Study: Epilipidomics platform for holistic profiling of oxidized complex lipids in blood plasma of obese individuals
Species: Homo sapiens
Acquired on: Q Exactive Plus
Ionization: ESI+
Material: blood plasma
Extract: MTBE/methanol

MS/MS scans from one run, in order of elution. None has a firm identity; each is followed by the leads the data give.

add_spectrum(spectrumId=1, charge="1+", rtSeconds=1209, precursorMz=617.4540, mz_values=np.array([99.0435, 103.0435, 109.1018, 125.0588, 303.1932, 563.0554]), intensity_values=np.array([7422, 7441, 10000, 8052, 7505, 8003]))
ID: Tentative composition C34H66O7P+. A better scan would help confirm this.

add_spectrum(spectrumId=2, charge="1+", rtSeconds=1211, precursorMz=563.4435, mz_values=np.array([57.0709, 71.0865, 85.1021, 192.8104, 209.1177]), intensity_values=np.array([9565, 5264, 5762, 4563, 10000]), ion=["C4H9+", "C5H11+", "C6H13+", "", "C12H17O3+"])
ID: C36H60NaO3+; most likely C36H60O3 as [M+Na]+. No structure assigned. Likely class: Steroids and steroid derivatives. A better scan would help confirm this.
Structure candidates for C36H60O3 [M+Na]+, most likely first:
CC(=O)CCCCCCC(=O)OC1CCC2(C)C(=CCC3C2CCC2(C)C(C(C)CCCC(C)C)CCC32)C1 (0.12)
CC(C)CCCC(C)C1CCC2C3CC=C4CC(OC(=O)CCCCCCCC=O)CCC4(C)C3CCC12C (0.11)
something else (0.77)

add_spectrum(spectrumId=3, charge="1+", rtSeconds=1215, precursorMz=563.4435, mz_values=np.array([57.0707, 81.0707, 95.0861, 109.1018, 209.1166, 421.8503]), intensity_values=np.array([10000, 4797, 6265, 5264, 8647, 5127]), ion=["C4H9+", "C6H9+", "C7H11+", "C8H13+", "C10H18NaO3+", ""])
ID: C36H60NaO3+; most likely C36H60O3 as [M+Na]+. No structure assigned. Likely class: Steroids and steroid derivatives. A better scan would help confirm this.
Structure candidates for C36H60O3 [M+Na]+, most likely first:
CC(=O)CCCCCCC(=O)OC1CCC2(C)C(=CCC3C2CCC2(C)C(C(C)CCCC(C)C)CCC32)C1 (0.12)
CC(C)CCCC(C)C1CCC2C3CC=C4CC(OC(=O)CCCCCCCC=O)CCC4(C)C3CCC12C (0.11)
something else (0.77)

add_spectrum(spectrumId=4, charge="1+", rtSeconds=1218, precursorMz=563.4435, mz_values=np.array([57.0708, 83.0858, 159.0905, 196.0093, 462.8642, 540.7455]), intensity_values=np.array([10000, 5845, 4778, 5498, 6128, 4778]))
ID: Tentative composition C36H60NaO3+. A better scan would help confirm this. Much of the strong signal is not assigned to this ion.

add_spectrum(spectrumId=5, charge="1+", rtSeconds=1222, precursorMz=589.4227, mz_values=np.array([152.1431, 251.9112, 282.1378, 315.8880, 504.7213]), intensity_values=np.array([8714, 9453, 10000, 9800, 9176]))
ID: Tentative composition C32H62O7P+. A better scan would help confirm this.

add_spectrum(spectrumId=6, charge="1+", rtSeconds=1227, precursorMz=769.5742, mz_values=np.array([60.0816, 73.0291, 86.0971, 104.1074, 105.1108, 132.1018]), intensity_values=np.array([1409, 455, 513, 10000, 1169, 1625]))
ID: Small ions: 104.1074 C5H14NO+, 86.0971 C5H12N+.

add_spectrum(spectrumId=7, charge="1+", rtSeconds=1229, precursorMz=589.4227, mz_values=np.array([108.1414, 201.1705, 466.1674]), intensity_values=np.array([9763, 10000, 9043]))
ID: Tentative composition C32H62O7P+. A better scan would help confirm this.

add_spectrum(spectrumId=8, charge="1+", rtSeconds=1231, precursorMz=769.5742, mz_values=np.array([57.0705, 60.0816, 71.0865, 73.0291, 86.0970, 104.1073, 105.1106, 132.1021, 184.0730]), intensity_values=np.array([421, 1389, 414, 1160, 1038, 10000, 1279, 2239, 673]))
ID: Small ions: 132.1021 C6H14NO2+, 104.1073 C5H14NO+, 86.0970 C5H12N+, 73.0291 C3H5O2+.

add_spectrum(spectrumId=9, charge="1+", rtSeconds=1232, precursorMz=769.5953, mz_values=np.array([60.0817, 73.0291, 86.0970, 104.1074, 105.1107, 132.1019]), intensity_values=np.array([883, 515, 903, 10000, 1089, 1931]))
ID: Small ions: 104.1074 C5H14NO+, 86.0970 C5H12N+, 73.0291 C3H5O2+.

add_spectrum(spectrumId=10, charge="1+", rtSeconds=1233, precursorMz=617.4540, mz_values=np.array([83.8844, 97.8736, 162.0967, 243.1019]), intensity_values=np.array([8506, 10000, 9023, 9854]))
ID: Tentative composition C34H66O7P+. A better scan would help confirm this. Much of the strong signal is not assigned to this ion.

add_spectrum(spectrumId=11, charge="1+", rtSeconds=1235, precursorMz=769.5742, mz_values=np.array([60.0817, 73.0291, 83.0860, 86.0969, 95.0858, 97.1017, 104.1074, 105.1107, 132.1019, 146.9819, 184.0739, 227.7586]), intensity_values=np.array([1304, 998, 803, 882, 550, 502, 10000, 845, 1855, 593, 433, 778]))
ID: Small ions: 104.1074 C5H14NO+, 97.1017 C7H13+, 95.0858 C7H11+, 86.0969 C5H12N+, 83.0860 C6H11+, 73.0291 C3H5O2+.

add_spectrum(spectrumId=12, charge="1+", rtSeconds=1236, precursorMz=563.4435, mz_values=np.array([57.0708, 85.1020, 95.0860, 97.1018, 209.1171, 389.8437, 398.9250, 437.3321]), intensity_values=np.array([10000, 4612, 7861, 5620, 5200, 5337, 4448, 4319]), ion=["C4H9+", "C6H13+", "C7H11+", "C7H13+", "", "", "", ""])
ID: C36H60NaO3+; most likely C36H60O3 as [M+Na]+. No structure assigned. Likely class: Steroids and steroid derivatives. A better scan would help confirm this.
Structure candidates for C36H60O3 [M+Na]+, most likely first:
CC(=O)CCCCCCC(=O)OC1CCC2(C)C(=CCC3C2CCC2(C)C(C(C)CCCC(C)C)CCC32)C1 (0.12)
CC(C)CCCC(C)C1CCC2C3CC=C4CC(OC(=O)CCCCCCCC=O)CCC4(C)C3CCC12C (0.11)
something else (0.77)

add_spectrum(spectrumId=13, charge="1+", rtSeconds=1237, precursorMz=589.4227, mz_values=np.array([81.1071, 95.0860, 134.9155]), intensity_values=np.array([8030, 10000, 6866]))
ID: Tentative composition C32H62O7P+. A better scan would help confirm this.

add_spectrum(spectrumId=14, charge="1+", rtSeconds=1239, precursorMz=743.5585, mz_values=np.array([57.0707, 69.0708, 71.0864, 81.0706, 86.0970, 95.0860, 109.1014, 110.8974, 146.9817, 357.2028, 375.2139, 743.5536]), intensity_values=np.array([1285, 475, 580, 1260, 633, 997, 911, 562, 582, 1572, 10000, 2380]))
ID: Small ions: 109.1014 C8H13+, 95.0860 C7H11+, 86.0970 C5H12N+, 81.0706 C6H9+.

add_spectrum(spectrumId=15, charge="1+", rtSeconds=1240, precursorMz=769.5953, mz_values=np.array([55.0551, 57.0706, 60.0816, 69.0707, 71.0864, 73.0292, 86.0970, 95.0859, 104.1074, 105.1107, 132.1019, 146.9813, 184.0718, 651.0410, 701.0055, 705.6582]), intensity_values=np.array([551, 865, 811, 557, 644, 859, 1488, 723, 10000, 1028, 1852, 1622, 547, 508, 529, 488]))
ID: Small ions: 104.1074 C5H14NO+, 95.0859 C7H11+, 86.0970 C5H12N+.

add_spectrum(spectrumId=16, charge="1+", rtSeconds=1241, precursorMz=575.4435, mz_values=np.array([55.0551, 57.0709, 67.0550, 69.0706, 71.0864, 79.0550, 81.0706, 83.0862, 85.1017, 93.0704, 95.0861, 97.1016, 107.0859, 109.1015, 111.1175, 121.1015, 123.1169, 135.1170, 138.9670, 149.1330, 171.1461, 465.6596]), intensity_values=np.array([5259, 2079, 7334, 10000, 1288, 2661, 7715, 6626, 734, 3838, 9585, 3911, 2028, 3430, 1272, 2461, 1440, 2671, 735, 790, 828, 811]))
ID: Small ions: 149.1330 C11H17+, 135.1170 C10H15+, 123.1169 C9H15+, 121.1015 C9H13+, 111.1175 C8H15+, 109.1015 C8H13+, 107.0859 C8H11+, 97.1016 C7H13+, 95.0861 C7H11+, 93.0704 C7H9+, 85.1017 C6H13+, 83.0862 C6H11+, 81.0706 C6H9+, 79.0550 C6H7+, 69.0706 C5H9+.

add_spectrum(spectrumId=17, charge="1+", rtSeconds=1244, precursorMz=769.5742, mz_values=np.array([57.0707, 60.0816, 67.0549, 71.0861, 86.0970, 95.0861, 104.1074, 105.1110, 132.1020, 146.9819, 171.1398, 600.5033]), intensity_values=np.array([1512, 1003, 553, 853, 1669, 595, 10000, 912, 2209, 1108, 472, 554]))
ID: Small ions: 132.1020 C6H14NO2+, 104.1074 C5H14NO+, 95.0861 C7H11+, 86.0970 C5H12N+, 71.0861 C5H11+, 67.0549 C5H7+.

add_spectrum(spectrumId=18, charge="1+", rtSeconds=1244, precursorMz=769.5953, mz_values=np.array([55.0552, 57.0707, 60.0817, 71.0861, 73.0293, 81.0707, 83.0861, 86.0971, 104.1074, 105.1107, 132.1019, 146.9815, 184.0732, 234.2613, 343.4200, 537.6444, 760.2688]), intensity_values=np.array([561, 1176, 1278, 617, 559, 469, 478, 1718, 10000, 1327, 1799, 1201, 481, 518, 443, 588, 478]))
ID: Small ions: 104.1074 C5H14NO+, 86.0971 C5H12N+, 71.0861 C5H11+.

add_spectrum(spectrumId=19, charge="1+", rtSeconds=1245, precursorMz=563.4435, mz_values=np.array([57.0707, 67.0552, 81.0707, 158.7998, 195.0995, 209.1169]), intensity_values=np.array([10000, 5654, 7329, 5415, 9336, 8467]), ion=["C4H9+", "C5H7+", "C6H9+", "", "C9H16NaO3+", ""])
ID: Tentative composition C36H60NaO3+.
Structure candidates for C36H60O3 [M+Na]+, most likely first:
CC(C)CCCC(C)C1CCC2C3CC=C4CC(OC(=O)CCCCCCCC=O)CCC4(C)C3CCC12C (0.08)
CC(=O)CCCCCCC(=O)OC1CCC2(C)C(=CCC3C2CCC2(C)C(C(C)CCCC(C)C)CCC32)C1 (0.07)
something else (0.85)
